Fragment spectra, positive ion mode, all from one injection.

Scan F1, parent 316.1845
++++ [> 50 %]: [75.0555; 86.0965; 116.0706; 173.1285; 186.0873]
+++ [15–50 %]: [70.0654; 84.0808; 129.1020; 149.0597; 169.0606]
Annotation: Best ion formula, uncertain: C14H26N3O5+. Eluted at 0.7 min.
Peaks: 70.0654 C4H8N+ | 75.0555 C2H7N2O+ | 84.0808 C5H10N+ | 86.0965 C5H12N+ | 116.0706 C5H10NO2+ | 129.1020 C6H13N2O+ loss of C8H13NO4 | 149.0597 C9H9O2+ loss of C5H17N3O3 | 169.0606 C7H9N2O3+ loss of C7H17NO2 | 173.1285 C8H17N2O2+ loss of C6H9NO3 | 186.0873 C7H12N3O3+ loss of C7H14O2
Structure candidates for C14H25N3O5 [M+H]+, most likely first: Thr-Val-Pro, CC(C)C(NC(=O)C(N)C(C)O)C(=O)N1CCCC1C(=O)O: 22% | Ser-Leu-Pro, CC(C)CC(NC(=O)C(N)CO)C(=O)N1CCCC1C(=O)O: 8% | Leu-Ser-Pro, CC(C)CC(N)C(=O)NC(CO)C(=O)N1CCCC1C(=O)O: 7% | Ser-Ile-Pro, CCC(C)C(NC(=O)C(N)CO)C(=O)N1CCCC1C(=O)O: 5% | Val-Thr-Pro, CC(C)C(N)C(=O)NC(C(=O)N1CCCC1C(=O)O)C(C)O: 4% | none of these: 54%

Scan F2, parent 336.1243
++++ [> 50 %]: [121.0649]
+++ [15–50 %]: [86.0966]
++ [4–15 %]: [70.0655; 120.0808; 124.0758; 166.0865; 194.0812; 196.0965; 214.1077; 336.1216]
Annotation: Fragments with one fitting formula: 120.0808 C8H10N+, 86.0966 C5H12N+, 70.0655 C4H8N+. No confident formula. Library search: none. Eluted at 2.4 min.

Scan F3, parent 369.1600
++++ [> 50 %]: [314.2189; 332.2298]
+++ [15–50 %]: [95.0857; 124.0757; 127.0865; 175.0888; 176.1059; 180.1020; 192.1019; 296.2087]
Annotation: Fragments with one fitting formula: 95.0857 C7H11+. No confident formula. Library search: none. Eluted at 2.3 min.

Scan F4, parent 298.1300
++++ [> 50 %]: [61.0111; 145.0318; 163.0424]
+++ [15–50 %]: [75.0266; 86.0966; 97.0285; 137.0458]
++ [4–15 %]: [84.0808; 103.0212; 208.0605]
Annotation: Fragments with one fitting formula: 86.0966 C5H12N+, 84.0808 C5H10N+. No confident formula. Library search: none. Eluted at 1.4 min.

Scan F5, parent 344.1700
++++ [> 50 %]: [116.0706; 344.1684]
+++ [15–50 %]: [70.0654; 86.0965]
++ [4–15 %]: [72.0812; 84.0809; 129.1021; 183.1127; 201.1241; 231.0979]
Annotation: Fragments with one fitting formula: 116.0706 C5H10NO2+, 86.0965 C5H12N+, 84.0809 C5H10N+, 72.0812 C4H10N+, 70.0654 C4H8N+. No confident formula. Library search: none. Eluted at 1.0 min.

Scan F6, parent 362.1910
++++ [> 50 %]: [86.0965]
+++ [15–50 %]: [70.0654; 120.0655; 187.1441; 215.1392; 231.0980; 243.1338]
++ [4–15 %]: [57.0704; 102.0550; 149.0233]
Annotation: Tentatively Leu-Thr-Glu, CC(C)CC(N)C(=O)NC(C(=O)NC(CCC(=O)O)C(=O)O)C(C)O or a related isomer (C15H27N3O7, [M+H]+). Eluted at 0.6 min.
Peaks: 57.0704 C4H9+ | 70.0654 C4H8N+ | 86.0965 C5H12N+ | 102.0550 C4H8NO2+ | 120.0655 C4H10NO3+ | 149.0233 C8H5O3+ | 187.1441 C9H19N2O2+ loss of C6H9NO5 | 215.1392 C10H19N2O3+ loss of C5H9NO4 | 231.0980 C9H15N2O5+ loss of C6H13NO2 | 243.1338 C11H19N2O4+ loss of C4H9NO3
Structure candidates for C15H27N3O7 [M+H]+, most likely first: Leu-Glu-Thr, CC(C)CC(N)C(=O)NC(CCC(=O)O)C(=O)NC(C(=O)O)C(C)O: 9% | Ile-Glu-Thr, CCC(C)C(N)C(=O)NC(CCC(=O)O)C(=O)NC(C(=O)O)C(C)O: 5% | Leu-Thr-Glu, CC(C)CC(N)C(=O)NC(C(=O)NC(CCC(=O)O)C(=O)O)C(C)O: 4% | none of these: 82%

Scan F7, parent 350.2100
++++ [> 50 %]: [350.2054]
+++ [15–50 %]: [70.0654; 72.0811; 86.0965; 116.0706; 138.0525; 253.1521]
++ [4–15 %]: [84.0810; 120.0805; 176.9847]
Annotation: Fragments with one fitting formula: 120.0805 C8H10N+, 116.0706 C5H10NO2+, 86.0965 C5H12N+, 84.0810 C5H10N+, 72.0811 C4H10N+, 70.0654 C4H8N+. No confident formula. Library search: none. Eluted at 1.7 min.

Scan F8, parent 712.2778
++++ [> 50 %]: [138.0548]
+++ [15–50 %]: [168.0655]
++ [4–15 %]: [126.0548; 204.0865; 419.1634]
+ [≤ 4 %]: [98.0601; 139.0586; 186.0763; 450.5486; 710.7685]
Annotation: Ion C28H46N3O18+, likely [M+H]+ of C28H45N3O18; structure open. Eluted at 1.3 min.
Peaks: 126.0548 C6H8NO2+ | 138.0548 C7H8NO2+ | 168.0655 C8H10NO3+ | 204.0865 C8H14NO5+

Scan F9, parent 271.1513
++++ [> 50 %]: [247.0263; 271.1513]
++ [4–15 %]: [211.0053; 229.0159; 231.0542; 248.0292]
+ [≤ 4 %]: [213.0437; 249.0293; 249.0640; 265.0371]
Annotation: Ion formula C12H24NaO5+; adduct and structure open. This ion alone may not settle the call. Much of the strong signal is not assigned to this ion. Eluted at 2.2 min.

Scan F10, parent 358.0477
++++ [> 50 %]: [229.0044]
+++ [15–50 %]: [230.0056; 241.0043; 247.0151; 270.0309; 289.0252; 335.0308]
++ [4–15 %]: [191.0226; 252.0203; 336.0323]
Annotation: Likely metal adduct ion. Eluted at 0.3 min.

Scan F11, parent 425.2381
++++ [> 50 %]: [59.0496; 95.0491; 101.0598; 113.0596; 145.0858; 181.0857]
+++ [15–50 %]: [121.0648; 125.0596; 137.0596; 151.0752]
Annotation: Fragments with one fitting formula: 59.0496 C3H7O+. No confident formula. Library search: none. Eluted at 0.6 min.

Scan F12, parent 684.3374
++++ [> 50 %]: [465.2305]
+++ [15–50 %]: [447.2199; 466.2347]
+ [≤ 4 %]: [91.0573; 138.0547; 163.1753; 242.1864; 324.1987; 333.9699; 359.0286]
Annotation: Tentative formulas, best first: C32H55NNaO11S+ (score 0.16, explains 92%). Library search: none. Eluted at 0.7 min.

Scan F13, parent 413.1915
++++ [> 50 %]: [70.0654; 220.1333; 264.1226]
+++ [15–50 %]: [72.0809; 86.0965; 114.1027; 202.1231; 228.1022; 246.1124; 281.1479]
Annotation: Losses from the precursor: C5H8O4 to 281.1479. Fragments with one fitting formula: 86.0965 C5H12N+, 72.0809 C4H10N+, 70.0654 C4H8N+. No confident formula. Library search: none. Eluted at 1.5 min.

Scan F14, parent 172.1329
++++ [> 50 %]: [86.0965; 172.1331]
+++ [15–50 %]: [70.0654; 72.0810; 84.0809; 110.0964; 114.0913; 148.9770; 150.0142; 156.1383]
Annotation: Ion C9H18NO2+, likely [M+H]+ of C9H17NO2; structure open. Eluted at 0.5 min.
Peaks: 70.0654 C4H8N+ loss of C5H10O2 | 72.0810 C4H10N+ loss of C5H8O2 | 84.0809 C5H10N+ loss of C4H8O2 | 86.0965 C5H12N+ loss of C4H6O2 | 110.0964 C7H12N+ loss of C2H6O2 | 114.0913 C6H12NO+ loss of C3H6O | 172.1331 C9H18NO2+ (precursor)

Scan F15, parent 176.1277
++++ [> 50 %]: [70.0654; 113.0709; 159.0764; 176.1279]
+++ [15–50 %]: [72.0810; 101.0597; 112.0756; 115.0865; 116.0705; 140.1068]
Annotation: Ion C8H18NO3+, likely [M+H]+ of C8H17NO3; structure open. Eluted at 0.3 min.
Peaks: 70.0654 C4H8N+ loss of C4H10O3 | 72.0810 C4H10N+ loss of C4H8O3 | 101.0597 C5H9O2+ loss of C3H9NO | 112.0756 C6H10NO+ loss of C2H8O2 | 116.0705 C5H10NO2+ loss of C3H8O | 140.1068 C8H14NO+ loss of 2 H2O | 176.1279 C8H18NO3+ (precursor)
Structure candidates for C8H17NO3 [M+H]+, most likely first: 5-(2-hydroxypropylamino)pentanoic acid, CC(O)CNCCCCC(=O)O: 24% | 5-(3-hydroxypropylamino)pentanoic acid, O=C(O)CCCCNCCCO: 4% | none of these: 72%

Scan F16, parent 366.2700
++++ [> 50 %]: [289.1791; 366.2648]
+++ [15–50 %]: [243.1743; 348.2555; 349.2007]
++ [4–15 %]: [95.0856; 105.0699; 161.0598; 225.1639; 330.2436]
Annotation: Fragments with one fitting formula: 105.0699 C8H9+, 95.0856 C7H11+. No confident formula. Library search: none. Eluted at 2.7 min.

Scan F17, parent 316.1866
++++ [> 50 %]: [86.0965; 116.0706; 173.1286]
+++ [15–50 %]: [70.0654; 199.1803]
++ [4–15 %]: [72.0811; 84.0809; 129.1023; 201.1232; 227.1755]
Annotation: Tentatively Ser-Leu-Pro, CC(C)CC(NC(=O)C(N)CO)C(=O)N1CCCC1C(=O)O or a related isomer (C14H25N3O5, [M+H]+). Likely class: Carboxylic acids and derivatives. Eluted at 1.5 min.
Peaks: 70.0654 C4H8N+ | 72.0811 C4H10N+ | 84.0809 C5H10N+ | 86.0965 C5H12N+ | 116.0706 C5H10NO2+ | 129.1023 C6H13N2O+ loss of C8H13NO4 | 173.1286 C8H17N2O2+ loss of C6H9NO3 | 199.1803 C11H23N2O+ loss of C3H3NO4 | 201.1232 C9H17N2O3+ loss of C5H9NO2 | 227.1755 C12H23N2O2+ loss of C2H3NO3
Structure candidates for C14H25N3O5 [M+H]+, most likely first: Ser-Ile-Pro, CCC(C)C(NC(=O)C(N)CO)C(=O)N1CCCC1C(=O)O: 17% | Ser-Leu-Pro, CC(C)CC(NC(=O)C(N)CO)C(=O)N1CCCC1C(=O)O: 5% | Ile-Ser-Pro, CCC(C)C(N)C(=O)NC(CO)C(=O)N1CCCC1C(=O)O: 5% | none of these: 73%

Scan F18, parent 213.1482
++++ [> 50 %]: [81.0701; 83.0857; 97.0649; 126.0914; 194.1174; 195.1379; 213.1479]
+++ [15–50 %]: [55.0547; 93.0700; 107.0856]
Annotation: Losses from the precursor: H2O to 195.1379. Fragments with one fitting formula: 107.0856 C8H11+, 93.0700 C7H9+, 83.0857 C6H11+, 81.0701 C6H9+, 55.0547 C4H7+. No confident formula. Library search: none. Eluted at 2.3 min.

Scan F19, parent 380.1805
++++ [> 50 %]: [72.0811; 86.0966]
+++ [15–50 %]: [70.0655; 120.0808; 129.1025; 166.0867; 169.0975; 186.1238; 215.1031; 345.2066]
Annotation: Ion C18H26N3O6+, likely [M+H]+ of C18H25N3O6; structure open. Eluted at 2.1 min.
Peaks: 70.0655 C4H8N+ | 72.0811 C4H10N+ | 86.0966 C5H12N+ | 120.0808 C8H10N+ | 129.1025 C6H13N2O+ | 166.0867 C9H12NO2+ | 169.0975 C8H13N2O2+ | 186.1238 C8H16N3O2+ loss of C10H10O4 | 215.1031 C9H15N2O4+ loss of C9H11NO2
Structure candidates for C18H25N3O6 [M+H]+, most likely first: Val-Asp-Phe, CC(C)C(N)C(=O)NC(CC(=O)O)C(=O)NC(Cc1ccccc1)C(=O)O: 30% | none of these: 70%

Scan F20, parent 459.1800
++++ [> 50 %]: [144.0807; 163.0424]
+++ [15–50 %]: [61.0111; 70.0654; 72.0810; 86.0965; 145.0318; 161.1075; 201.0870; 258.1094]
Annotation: Fragments with one fitting formula: 144.0807 C10H10N+, 86.0965 C5H12N+, 72.0810 C4H10N+, 70.0654 C4H8N+. No confident formula. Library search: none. Eluted at 1.4 min.

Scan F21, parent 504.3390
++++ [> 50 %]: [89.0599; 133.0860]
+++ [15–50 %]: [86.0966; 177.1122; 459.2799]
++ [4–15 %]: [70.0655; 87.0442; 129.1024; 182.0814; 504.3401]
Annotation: Best ion formula, uncertain: C22H50NO11+. Eluted at 2.2 min.
Peaks: 87.0442 C4H7O2+ | 89.0599 C4H9O2+ | 133.0860 C6H13O3+ | 177.1122 C8H17O4+ | 182.0814 C9H12NO3+ | 459.2799 C20H43O11+ loss of C2H7N | 504.3401 C22H50NO11+ (precursor)

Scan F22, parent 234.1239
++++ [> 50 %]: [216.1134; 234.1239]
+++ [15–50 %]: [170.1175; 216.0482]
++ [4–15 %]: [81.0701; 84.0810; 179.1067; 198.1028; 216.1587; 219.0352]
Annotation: Ion formula C12H16N3O2+; adduct and structure open. This scan alone may not settle the call. Eluted at 1.9 min.
Peaks: 81.0701 C6H9+ loss of C6H7N3O2 | 84.0810 C5H10N+ loss of C7H6N2O2 | 179.1067 C11H15O2+ loss of CHN3 | 198.1028 C12H12N3+ loss of 2 H2O | 216.1134 C12H14N3O+ loss of H2O | 234.1239 C12H16N3O2+ (precursor)

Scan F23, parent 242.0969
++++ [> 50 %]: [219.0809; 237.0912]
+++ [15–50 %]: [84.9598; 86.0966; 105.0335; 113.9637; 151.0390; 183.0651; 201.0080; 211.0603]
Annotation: Fragments with one fitting formula: 86.0966 C5H12N+. No confident formula. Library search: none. Eluted at 1.2 min.

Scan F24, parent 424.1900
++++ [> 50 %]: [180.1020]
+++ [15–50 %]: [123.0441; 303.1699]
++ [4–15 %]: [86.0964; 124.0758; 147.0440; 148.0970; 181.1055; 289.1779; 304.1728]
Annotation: Fragments with one fitting formula: 86.0964 C5H12N+. Tentative formulas, best first: C20H30N3O5S+ (score 0.12, explains 100%). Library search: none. Eluted at 2.7 min.

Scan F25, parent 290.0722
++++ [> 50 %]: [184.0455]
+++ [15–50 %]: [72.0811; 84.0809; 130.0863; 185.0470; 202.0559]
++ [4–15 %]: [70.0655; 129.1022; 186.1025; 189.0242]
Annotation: Best ion formula, uncertain: C8H20NO6S2+. Eluted at 0.3 min.
Peaks: 70.0655 C4H8N+ | 72.0811 C4H10N+ | 84.0809 C5H10N+ | 130.0863 C6H12NO2+ loss of C2H8O4S2 | 184.0455 C5H14NO2S2+ loss of C3H6O4
Structure candidates for C8H19NO6S2 [M+H]+, most likely first: Improsulfan, CS(=O)(=O)OCCCNCCCOS(C)(=O)=O: 46% | none of these: 54%

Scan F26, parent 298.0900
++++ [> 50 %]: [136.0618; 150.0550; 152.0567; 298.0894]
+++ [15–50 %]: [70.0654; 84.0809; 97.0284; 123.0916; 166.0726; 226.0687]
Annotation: Best ion formula, uncertain: C11H17NNaO7+. This ion alone may not settle the call. Eluted at 0.5 min.

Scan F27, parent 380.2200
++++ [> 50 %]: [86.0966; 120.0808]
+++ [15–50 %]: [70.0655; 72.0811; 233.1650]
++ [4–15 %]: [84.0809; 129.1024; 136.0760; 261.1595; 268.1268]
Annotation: Tentatively Leu-Phe-Thr, CC(C)CC(N)C(=O)NC(Cc1ccccc1)C(=O)NC(C(=O)O)C(C)O or a related isomer (C19H29N3O5, [M+H]+). Eluted at 1.9 min.
Peaks: 70.0655 C4H8N+ | 72.0811 C4H10N+ | 84.0809 C5H10N+ | 86.0966 C5H12N+ | 120.0808 C8H10N+ | 129.1024 C6H13N2O+ | 136.0760 C8H10NO+ | 233.1650 C14H21N2O+ loss of C5H9NO4 | 261.1595 C15H21N2O2+ loss of C4H9NO3
Structure candidates for C19H29N3O5 [M+H]+, most likely first: Ile-Phe-Thr, CCC(C)C(N)C(=O)NC(Cc1ccccc1)C(=O)NC(C(=O)O)C(C)O: 11% | Leu-Phe-Thr, CC(C)CC(N)C(=O)NC(Cc1ccccc1)C(=O)NC(C(=O)O)C(C)O: 10% | none of these: 79%

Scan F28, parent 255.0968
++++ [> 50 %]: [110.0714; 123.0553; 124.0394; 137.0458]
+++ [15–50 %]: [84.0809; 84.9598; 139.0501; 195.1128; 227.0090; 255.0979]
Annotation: Best ion formula, uncertain: C11H15N2O5+. Eluted at 0.4 min.
Peaks: 84.0809 C5H10N+ loss of C6H5NO5 | 123.0553 C6H7N2O+ loss of C5H8O4 | 124.0394 C6H6NO2+ loss of C5H9NO3 | 139.0501 C6H7N2O2+ loss of C5H8O3 | 255.0979 C11H15N2O5+ (precursor)

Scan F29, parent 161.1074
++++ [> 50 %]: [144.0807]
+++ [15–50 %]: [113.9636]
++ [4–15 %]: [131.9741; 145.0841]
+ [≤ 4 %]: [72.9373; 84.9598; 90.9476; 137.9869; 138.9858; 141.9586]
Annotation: Losses from the precursor: NH3 to 144.0807. Fragments with one fitting formula: 144.0807 C10H10N+. Tentative formulas, best first: C10H13N2+ (score 0.68, explains 35%). The first would be C10H12N2 as [M+H]+. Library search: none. Eluted at 1.3 min.

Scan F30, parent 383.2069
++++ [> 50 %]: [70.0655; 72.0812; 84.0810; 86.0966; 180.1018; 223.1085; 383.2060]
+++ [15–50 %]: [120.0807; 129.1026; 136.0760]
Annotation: Fragments with one fitting formula: 120.0807 C8H10N+, 86.0966 C5H12N+, 84.0810 C5H10N+, 72.0812 C4H10N+, 70.0655 C4H8N+. Tentative formulas, best first: C21H27N4O3+ (score 0.15, explains 96%). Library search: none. Eluted at 2.0 min.

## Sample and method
Species: Rattus norvegicus
Instrument: Q Exactive
Sample: material: feces
Project: ONR RatStudy
